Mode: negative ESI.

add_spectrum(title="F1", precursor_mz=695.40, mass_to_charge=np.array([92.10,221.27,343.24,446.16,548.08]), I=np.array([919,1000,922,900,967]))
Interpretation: Ion formula C37H59O12-; adduct and structure open. A better scan would help confirm this.

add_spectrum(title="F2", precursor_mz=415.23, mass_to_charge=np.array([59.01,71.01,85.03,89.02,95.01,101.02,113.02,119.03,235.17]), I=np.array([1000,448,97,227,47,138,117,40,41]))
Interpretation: Ion C21H35O8-, likely [M-H]- of C21H36O8; structure open.

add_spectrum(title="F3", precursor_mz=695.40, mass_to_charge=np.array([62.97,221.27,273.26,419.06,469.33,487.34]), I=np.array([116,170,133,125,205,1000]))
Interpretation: Ion formula C37H59O12-; adduct and structure open.

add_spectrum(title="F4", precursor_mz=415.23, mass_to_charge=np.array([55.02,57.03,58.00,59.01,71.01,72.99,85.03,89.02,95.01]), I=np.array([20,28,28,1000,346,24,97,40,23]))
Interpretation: Ion C21H35O8-, likely [M-H]- of C21H36O8; structure open.

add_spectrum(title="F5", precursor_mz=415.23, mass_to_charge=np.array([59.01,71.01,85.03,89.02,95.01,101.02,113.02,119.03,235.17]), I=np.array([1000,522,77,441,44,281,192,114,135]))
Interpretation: Ion C21H35O8-, likely [M-H]- of C21H36O8; structure open.

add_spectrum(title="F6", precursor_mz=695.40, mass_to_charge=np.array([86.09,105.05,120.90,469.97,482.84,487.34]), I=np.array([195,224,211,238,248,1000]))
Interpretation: Ion formula probably C37H59O12-.

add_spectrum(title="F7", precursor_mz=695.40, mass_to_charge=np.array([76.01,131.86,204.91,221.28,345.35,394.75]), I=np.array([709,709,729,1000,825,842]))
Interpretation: Ion formula C37H59O12-; adduct and structure open. A better scan would help confirm this.

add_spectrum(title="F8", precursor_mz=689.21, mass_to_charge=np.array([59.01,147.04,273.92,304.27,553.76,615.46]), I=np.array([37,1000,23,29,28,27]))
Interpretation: Ion formula C33H37O16-; adduct and structure open. A better scan would help confirm this.

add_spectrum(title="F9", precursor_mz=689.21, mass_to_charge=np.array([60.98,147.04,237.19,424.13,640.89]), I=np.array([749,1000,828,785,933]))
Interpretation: Ion formula C33H37O16-; adduct and structure open. A better scan would help confirm this.

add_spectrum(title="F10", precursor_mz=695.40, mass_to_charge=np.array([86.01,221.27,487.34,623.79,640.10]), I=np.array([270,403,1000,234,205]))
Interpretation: Ion formula probably C37H59O12-.

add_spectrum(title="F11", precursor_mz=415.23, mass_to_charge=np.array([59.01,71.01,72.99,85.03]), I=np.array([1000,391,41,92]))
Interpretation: Ion C21H35O8-, likely [M-H]- of C21H36O8; structure open.

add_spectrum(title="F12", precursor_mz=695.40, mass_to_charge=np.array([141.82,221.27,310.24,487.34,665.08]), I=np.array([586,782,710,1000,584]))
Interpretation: Ion formula probably C37H59O12-.

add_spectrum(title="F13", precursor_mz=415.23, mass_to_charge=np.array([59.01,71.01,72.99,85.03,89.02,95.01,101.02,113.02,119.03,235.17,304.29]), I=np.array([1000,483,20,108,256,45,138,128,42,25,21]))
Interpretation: Ion C21H35O8-, likely [M-H]- of C21H36O8; structure open.

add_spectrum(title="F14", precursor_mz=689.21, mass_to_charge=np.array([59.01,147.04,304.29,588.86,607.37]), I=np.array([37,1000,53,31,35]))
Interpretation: Ion formula C33H37O16-; adduct and structure open. A better scan would help confirm this.

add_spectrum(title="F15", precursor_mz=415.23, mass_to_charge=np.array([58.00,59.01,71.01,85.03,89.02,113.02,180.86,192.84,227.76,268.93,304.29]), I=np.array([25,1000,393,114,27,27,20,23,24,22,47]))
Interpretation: Ion C21H35O8-, likely [M-H]- of C21H36O8; structure open.
